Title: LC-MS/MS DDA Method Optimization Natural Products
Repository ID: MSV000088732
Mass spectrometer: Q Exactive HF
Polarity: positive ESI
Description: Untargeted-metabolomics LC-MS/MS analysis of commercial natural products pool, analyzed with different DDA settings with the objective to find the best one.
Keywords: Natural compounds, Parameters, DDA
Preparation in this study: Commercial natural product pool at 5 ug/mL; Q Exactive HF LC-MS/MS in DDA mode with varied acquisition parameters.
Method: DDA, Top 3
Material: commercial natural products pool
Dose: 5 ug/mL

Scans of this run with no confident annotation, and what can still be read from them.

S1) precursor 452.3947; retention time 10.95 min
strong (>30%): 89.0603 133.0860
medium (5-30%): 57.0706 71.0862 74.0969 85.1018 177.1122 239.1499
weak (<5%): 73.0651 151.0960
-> Tentatively CCCCCCCCCCCCCCOCCOCCOCCOCCOCCO or a related isomer (C24H50O6, [M+NH4]+).
Fragment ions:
  57.0706 = C4H9+
  71.0862 = C5H11+
  85.1018 = C6H13+
  239.1499 = C10H23O6+
Structure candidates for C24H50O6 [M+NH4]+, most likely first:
  CCCCCCCCCCCCCCOCCOCCOCCOCCOCCO, p=53%
  something else, p=47%

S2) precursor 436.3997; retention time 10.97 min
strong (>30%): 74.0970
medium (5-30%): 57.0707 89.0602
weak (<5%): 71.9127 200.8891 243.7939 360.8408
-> Ion formula probably C24H54NO5+.
Fragment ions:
  57.0707 = C4H9+

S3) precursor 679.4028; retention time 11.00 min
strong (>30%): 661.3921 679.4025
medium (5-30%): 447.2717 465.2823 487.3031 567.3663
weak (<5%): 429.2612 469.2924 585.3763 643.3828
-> Tentatively Monensin B, COC(C(C)C(=O)O)C(C)C1OC2(CCC(C)(C3CCC(C)(C4OC(C5OC(O)(CO)C(C)CC5C)CC4C)O3)O2)CC(O)C1C or a related isomer (C35H60O11, [M+Na]+). Likely class: Fatty Acyls.
Fragment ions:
  429.2612 = C24H38NaO5+
  447.2717 = C24H40NaO6+
  465.2823 = C24H42NaO7+
  469.2924 = C27H42NaO5+
  487.3031 = C27H44NaO6+
  585.3763 = C33H54NaO7+ loss of C2H6O4
  661.3921 = C35H58NaO10+ loss of H2O
  679.4025 = C35H60NaO11+ precursor
Structure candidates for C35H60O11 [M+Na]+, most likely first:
  Monensin B, COC(C(C)C(=O)O)C(C)C1OC2(CCC(C)(C3CCC(C)(C4OC(C5OC(O)(CO)C(C)CC5C)CC4C)O3)O2)CC(O)C1C, p=43%
  something else, p=57%

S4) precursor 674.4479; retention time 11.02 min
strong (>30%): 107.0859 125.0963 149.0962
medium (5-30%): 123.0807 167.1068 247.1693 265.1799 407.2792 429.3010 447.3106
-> Tentatively Monensin B, COC(C(C)C(=O)O)C(C)C1OC2(CCC(C)(C3CCC(C)(C4OC(C5OC(O)(CO)C(C)CC5C)CC4C)O3)O2)CC(O)C1C or a related isomer (C35H60O11, [M+NH4]+).
Fragment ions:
  107.0859 = C8H11+
  123.0807 = C8H11O+
  125.0963 = C8H13O+
  149.0962 = C10H13O+
  167.1068 = C10H15O2+
  247.1693 = C16H23O2+
  265.1799 = C16H25O3+
  407.2792 = C24H39O5+
Structure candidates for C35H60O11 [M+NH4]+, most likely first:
  Monensin B, COC(C(C)C(=O)O)C(C)C1OC2(CCC(C)(C3CCC(C)(C4OC(C5OC(O)(CO)C(C)CC5C)CC4C)O3)O2)CC(O)C1C, p=42%
  CCC1(C2OC(C3OC(O)(CO)C(C)CC3C)CC2C)CCC(C2(C)CCC3(CC(O)C(C)C(C(C)C(O)C(C)C(=O)O)O3)O2)O1, p=5%
  something else, p=53%

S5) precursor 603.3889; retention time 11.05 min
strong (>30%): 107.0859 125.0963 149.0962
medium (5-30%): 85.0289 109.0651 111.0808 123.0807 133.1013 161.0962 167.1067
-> Ion formula probably C35H55O8+.
Fragment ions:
  85.0289 = C4H5O2+
  107.0859 = C8H11+
  109.0651 = C7H9O+
  111.0808 = C7H11O+
  123.0807 = C8H11O+
  125.0963 = C8H13O+
  133.1013 = C10H13+
  149.0962 = C10H13O+
  161.0962 = C11H13O+
  167.1067 = C10H15O2+

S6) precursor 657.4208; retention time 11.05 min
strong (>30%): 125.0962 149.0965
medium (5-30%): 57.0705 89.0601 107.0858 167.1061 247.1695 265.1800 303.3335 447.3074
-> Tentatively Monensin B, COC(C(C)C(=O)O)C(C)C1OC2(CCC(C)(C3CCC(C)(C4OC(C5OC(O)(CO)C(C)CC5C)CC4C)O3)O2)CC(O)C1C or a related isomer (C35H60O11, [M+H]+). Likely class: Fatty Acyls.
Fragment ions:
  57.0705 = C4H9+
  89.0601 = C4H9O2+
  107.0858 = C8H11+
  125.0962 = C8H13O+
  149.0965 = C10H13O+
  167.1061 = C10H15O2+
  247.1695 = C16H23O2+
  265.1800 = C16H25O3+
Structure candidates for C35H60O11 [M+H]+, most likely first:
  Monensin B, COC(C(C)C(=O)O)C(C)C1OC2(CCC(C)(C3CCC(C)(C4OC(C5OC(O)(CO)C(C)CC5C)CC4C)O3)O2)CC(O)C1C, p=28%
  CCC1(C2OC(C3OC(O)(CO)C(C)CC3C)CC2C)CCC(C2(C)CCC3(CC(O)C(C)C(C(C)C(O)C(C)C(=O)O)O3)O2)O1, p=3%
  something else, p=69%

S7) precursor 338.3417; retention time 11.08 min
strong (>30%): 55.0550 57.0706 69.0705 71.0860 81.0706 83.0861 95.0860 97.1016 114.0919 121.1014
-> Ion C22H44NO+, likely [M+H]+ of C22H43NO; structure open.
Fragment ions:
  55.0550 = C4H7+
  57.0706 = C4H9+
  69.0705 = C5H9+
  71.0860 = C5H11+
  81.0706 = C6H9+
  83.0861 = C6H11+
  95.0860 = C7H11+
  97.1016 = C7H13+
  114.0919 = C6H12NO+
  121.1014 = C9H13+

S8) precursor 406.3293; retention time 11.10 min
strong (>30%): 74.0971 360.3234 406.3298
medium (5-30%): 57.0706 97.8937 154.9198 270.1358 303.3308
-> Ion formula probably C23H45NNaO3+. This scan alone may not settle the call.
Fragment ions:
  57.0706 = C4H9+
  74.0971 = C4H12N+
  360.3234 = C22H43NNaO+ loss of CH2O2
  406.3298 = C23H45NNaO3+ precursor
Structure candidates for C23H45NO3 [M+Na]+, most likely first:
  Serinolamide A, CCCCCCCCCCCCCC=CCCC(=O)N(C)C(CO)COC, p=21%
  something else, p=79%

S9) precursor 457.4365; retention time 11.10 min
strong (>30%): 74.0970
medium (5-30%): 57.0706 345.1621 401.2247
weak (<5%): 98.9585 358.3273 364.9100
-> Formula candidates: C27H57N2O3+ (41% of fragment height). Small ions: 74.0970 C4H12N+.

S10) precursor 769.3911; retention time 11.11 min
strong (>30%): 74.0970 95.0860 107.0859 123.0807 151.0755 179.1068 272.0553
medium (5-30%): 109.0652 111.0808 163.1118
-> Tentatively CCCNCc1c2c(O)c3c(O)c(C)c4c(c3c1O)C(=O)C(C)(OC=CC(OC)C(C)C(OC(C)=O)C(C)C(O)C(C)C(O)C(C)C=CC=C(C)C(=O)N2)O4 or a related isomer (C41H56N2O12, [M+H]+).
Fragment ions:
  74.0970 = C4H12N+
  95.0860 = C7H11+
  107.0859 = C8H11+
  109.0652 = C7H9O+
  111.0808 = C7H11O+
  123.0807 = C8H11O+
  151.0755 = C9H11O2+
  163.1118 = C11H15O+
  179.1068 = C11H15O2+
  272.0553 = C14H10NO5+
Structure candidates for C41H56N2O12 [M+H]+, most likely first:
  CCN(CC)C(=O)COc1cc2c(O)c3c(O)c(C)c4c(c13)C(=O)C(C)(OC=CC(OC)C(C)C(O)C(C)C(O)C(C)C(O)C(C)C=CC=C(C)C(=O)N2)O4, p=29%
  CCCNCc1c2c(O)c3c(O)c(C)c4c(c3c1O)C(=O)C(C)(OC=CC(OC)C(C)C(OC(C)=O)C(C)C(O)C(C)C(O)C(C)C=CC=C(C)C(=O)N2)O4, p=7%
  something else, p=64%

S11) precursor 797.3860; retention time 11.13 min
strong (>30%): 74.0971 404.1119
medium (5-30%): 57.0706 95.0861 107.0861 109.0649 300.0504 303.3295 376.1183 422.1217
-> Ion formula probably C42H57N2O13+. This scan alone may not settle the call.
Fragment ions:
  57.0706 = C4H9+
  74.0971 = C4H12N+
  95.0861 = C7H11+
  107.0861 = C8H11+
  109.0649 = C7H9O+
  300.0504 = C15H10NO6+
  376.1183 = C22H18NO5+
  404.1119 = C20H20O9+•

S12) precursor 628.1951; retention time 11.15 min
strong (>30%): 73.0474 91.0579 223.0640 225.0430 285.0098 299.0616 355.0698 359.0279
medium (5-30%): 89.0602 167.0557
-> Reads as siloxane background ion.

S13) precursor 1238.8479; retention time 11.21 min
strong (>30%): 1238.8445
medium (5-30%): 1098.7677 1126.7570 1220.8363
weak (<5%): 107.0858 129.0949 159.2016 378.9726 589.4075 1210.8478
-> Tentatively CC=CCC(C)C(O)C1C(=O)NC(CC)C(=O)N(C)CC(=O)N(C)C(CC(C)C)C(=O)NC(C(C)C)C(=O)N(C)C(CC(C)C)C(=O)NC(C)C(=O)N(C)C(C)C(=O)N(C)C(CC(C)C)C(=O)N(C)C(CC(C)C)C(=O)N(C)C(C(C)C)C(=O)N1C or a related isomer (C63H113N11O12, [M+Na]+). Likely class: Peptidomimetics.
Fragment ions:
  107.0858 = C8H11+
  1126.7570 = C56H101N11NaO11+
  1220.8363 = C63H111N11NaO11+ loss of H2O
  1238.8445 = C63H113N11NaO12+ precursor
Structure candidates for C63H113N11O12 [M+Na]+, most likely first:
  Alisporivir, CC=CCC(C)C(O)C1C(=O)NC(CC)C(=O)N(C)C(C)C(=O)N(CC)C(C(C)C)C(=O)NC(C(C)C)C(=O)N(C)C(CC(C)C)C(=O)NC(C)C(=O)NC(C)C(=O)N(C)C(CC(C)C)C(=O)N(C)C(CC(C)C)C(=O)N(C)C(C(C)C)C(=O)N1C, p=30%
  CC=CCC(C)C(O)C1C(=O)NC(CC)C(=O)N(C)C(C)C(=O)N(C)C(CC(C)C)C(=O)NC(C(C)C)C(=O)N(C)C(CC(C)C)C(=O)NC(C)C(=O)NC(C)C(=O)N(C)C(CC(C)C)C(=O)N(C)C(CC(C)C)C(=O)N(C)C(C(C)C)C(=O)N1C, p=11%
  Cyclosporin D, CC=CCC(C)C(O)C1C(=O)NC(C(C)C)C(=O)N(C)CC(=O)N(C)C(CC(C)C)C(=O)NC(C(C)C)C(=O)N(C)C(CC(C)C)C(=O)NC(C)C(=O)NC(C)C(=O)N(C)C(CC(C)C)C(=O)N(C)C(CC(C)C)C(=O)N(C)C(C(C)C)C(=O)N1C, p=9%
  CC=CCC(C)C(O)C1C(=O)NC(CC)C(=O)N(C)CC(=O)N(C)C(CC(C)C)C(=O)NC(C(C)C)C(=O)N(C)C(CC(C)C)C(=O)NC(C)C(=O)N(C)C(C)C(=O)N(C)C(CC(C)C)C(=O)N(C)C(CC(C)C)C(=O)N(C)C(C(C)C)C(=O)N1C, p=8%
  CC=CCC(C)C(O)C1C(=O)NC(CC)C(=O)N(C)CC(=O)N(C)C(CC(C)C)C(=O)N(C)C(C(C)C)C(=O)N(C)C(CC(C)C)C(=O)NC(C)C(=O)NC(C)C(=O)N(C)C(CC(C)C)C(=O)N(C)C(CC(C)C)C(=O)N(C)C(C(C)C)C(=O)N1C, p=6%
  something else, p=36%

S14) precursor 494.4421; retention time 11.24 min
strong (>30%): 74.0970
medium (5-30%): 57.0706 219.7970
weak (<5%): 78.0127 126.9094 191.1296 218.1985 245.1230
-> Ion formula probably C27H60NO6+. This scan alone may not settle the call.
Fragment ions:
  57.0706 = C4H9+

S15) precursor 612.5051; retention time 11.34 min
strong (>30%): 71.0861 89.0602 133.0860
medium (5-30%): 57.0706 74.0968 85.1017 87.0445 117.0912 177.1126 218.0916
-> Tentatively CCCCCCCCCCCCOCCOCCOCCOCCOCCOCCOCCOCCOCCCC or a related isomer (C32H66O9, [M+NH4]+).
Fragment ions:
  57.0706 = C4H9+
  71.0861 = C5H11+
  85.1017 = C6H13+
  87.0445 = C4H7O2+
  117.0912 = C6H13O2+
Structure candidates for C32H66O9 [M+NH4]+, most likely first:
  CCCCCCCCCCCCOCCOCCOCCOCCOCCOCCOCCOCCOCCCC, p=63%
  CCCCCCCCCCCCCCCCOCCOCCOCCOCCOCCOCCOCCOCCO, p=4%
  something else, p=33%
